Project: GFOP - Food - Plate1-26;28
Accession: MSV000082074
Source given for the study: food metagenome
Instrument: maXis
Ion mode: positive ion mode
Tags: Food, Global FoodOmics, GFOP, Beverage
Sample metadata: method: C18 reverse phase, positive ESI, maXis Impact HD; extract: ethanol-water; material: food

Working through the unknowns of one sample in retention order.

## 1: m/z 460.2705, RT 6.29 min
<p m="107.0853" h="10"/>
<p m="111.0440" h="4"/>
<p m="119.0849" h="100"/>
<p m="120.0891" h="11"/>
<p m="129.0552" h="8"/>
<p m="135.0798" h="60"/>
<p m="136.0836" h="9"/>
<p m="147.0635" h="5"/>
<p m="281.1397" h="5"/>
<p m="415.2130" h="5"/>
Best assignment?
Best ion formula, uncertain: C26H38NO6+. This scan alone may not settle the call. (p = 0.69).
Assigned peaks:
  m/z 107.0853 C8H11+
  m/z 119.0849 C9H11+
  m/z 135.0798 C9H11O+

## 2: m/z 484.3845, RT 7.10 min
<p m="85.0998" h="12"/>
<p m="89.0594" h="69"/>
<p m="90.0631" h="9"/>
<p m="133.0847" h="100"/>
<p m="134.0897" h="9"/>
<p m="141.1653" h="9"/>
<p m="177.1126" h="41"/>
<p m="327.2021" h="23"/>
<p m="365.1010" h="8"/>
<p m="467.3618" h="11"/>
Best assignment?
Likely formula C24H50O8 ([M+NH4]+, ion C24H54NO8+). This scan alone may not settle the call. (p = 0.74).
Chance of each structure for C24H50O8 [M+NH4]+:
  CCCCCCCCCCOCCOCCOCCOCCOCCOCCOCCO, p=0.35
  other, p=0.65
Assigned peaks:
  m/z 89.0594 C4H9O2+
  m/z 133.0847 C6H13O3+

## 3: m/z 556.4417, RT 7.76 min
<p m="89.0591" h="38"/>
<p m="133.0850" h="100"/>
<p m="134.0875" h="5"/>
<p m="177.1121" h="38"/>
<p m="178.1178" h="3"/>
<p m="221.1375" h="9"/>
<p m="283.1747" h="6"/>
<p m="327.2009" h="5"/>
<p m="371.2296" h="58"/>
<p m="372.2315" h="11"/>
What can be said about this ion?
[M+NH4]+ of C28H58O9; probably Octaethylene glycol monododecyl ether, CCCCCCCCCCCCOCCOCCOCCOCCOCCOCCOCCOCCO or a near isomer. (p = 0.74).
Chance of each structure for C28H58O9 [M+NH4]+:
  Octaethylene glycol monododecyl ether, CCCCCCCCCCCCOCCOCCOCCOCCOCCOCCOCCOCCO, p=0.74
  other, p=0.26
Assigned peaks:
  m/z 89.0591 C4H9O2+
  m/z 133.0850 C6H13O3+
  m/z 177.1121 C8H17O4+
  m/z 221.1375 C10H21O5+
  m/z 283.1747 C12H27O7+
  m/z 327.2009 C14H31O8+

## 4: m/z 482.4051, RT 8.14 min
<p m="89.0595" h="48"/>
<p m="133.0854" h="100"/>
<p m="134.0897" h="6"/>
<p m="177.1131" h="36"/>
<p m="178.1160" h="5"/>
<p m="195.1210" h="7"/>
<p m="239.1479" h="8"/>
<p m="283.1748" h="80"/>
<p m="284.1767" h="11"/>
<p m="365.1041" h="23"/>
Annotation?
Likely formula C25H52O7 ([M+NH4]+, ion C25H56NO7+). Class: Organooxygen compounds. (p = 0.88).
Chance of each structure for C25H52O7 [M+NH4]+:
  CCCCCCCCCCCCCOCCOCCOCCOCCOCCOCCO, p=0.24
  CCCCCCCCCCCC(C)OCCOCCOCCOCCOCCOCCO (in silico), p=0.08
  other, p=0.68
Assigned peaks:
  m/z 195.1210 C8H19O5+
  m/z 239.1479 C10H23O6+
  m/z 283.1748 C12H27O7+

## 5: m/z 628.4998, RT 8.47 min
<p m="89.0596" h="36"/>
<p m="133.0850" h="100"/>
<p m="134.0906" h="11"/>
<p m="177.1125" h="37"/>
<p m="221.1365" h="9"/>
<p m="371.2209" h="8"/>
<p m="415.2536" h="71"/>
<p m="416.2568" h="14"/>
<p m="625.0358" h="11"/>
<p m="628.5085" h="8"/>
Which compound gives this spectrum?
Likely formula C32H66O10 ([M+NH4]+, ion C32H70NO10+). Class: Organooxygen compounds. (p = 0.76).
Chance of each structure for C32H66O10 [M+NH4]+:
  CCCCCCCCCCCCCCOCCOCCOCCOCCOCCOCCOCCOCCOCCO, p=0.29
  CCCCCCCCCCCCC(C)OCCOCCOCCOCCOCCOCCOCCOCCOCCO (in silico), p=0.04
  other, p=0.67
Assigned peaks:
  m/z 89.0596 C4H9O2+
  m/z 133.0850 C6H13O3+
  m/z 221.1365 C10H21O5+
  m/z 415.2536 C18H39O10+

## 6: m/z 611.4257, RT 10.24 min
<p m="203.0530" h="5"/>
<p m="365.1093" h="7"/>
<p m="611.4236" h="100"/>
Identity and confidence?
Best ion formula, uncertain: C36H60NaO6+. This scan alone may not settle the call.

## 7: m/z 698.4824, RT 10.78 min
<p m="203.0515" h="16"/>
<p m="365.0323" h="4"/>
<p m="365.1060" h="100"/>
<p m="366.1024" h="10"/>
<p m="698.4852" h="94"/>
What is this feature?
Best ion formula, uncertain: C39H70O8P+. The selected precursor is its M+1 isotope peak.

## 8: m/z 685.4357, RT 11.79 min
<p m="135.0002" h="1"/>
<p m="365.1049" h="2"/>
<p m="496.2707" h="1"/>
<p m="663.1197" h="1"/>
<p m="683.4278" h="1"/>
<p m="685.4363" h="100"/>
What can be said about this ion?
[M+Na]+ of C42H63O4P; a weak lead is Tris(2,4-di-tert-butylphenyl)phosphate, CC(C)(C)c1ccc(OP(=O)(Oc2ccc(C(C)(C)C)cc2C(C)(C)C)Oc2ccc(C(C)(C)C)cc2C(C)(C)C)c(C(C)(C)C)c1 or something close to it. Another ion of the same compound would help confirm this. (p = 0.63)

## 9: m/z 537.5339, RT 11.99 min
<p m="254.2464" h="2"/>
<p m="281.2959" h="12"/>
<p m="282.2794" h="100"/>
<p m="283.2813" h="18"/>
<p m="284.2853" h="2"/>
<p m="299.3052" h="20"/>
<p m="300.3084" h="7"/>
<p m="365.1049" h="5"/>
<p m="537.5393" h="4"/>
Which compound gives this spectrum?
The ion is C34H69N2O2+. This scan alone may not settle the call.
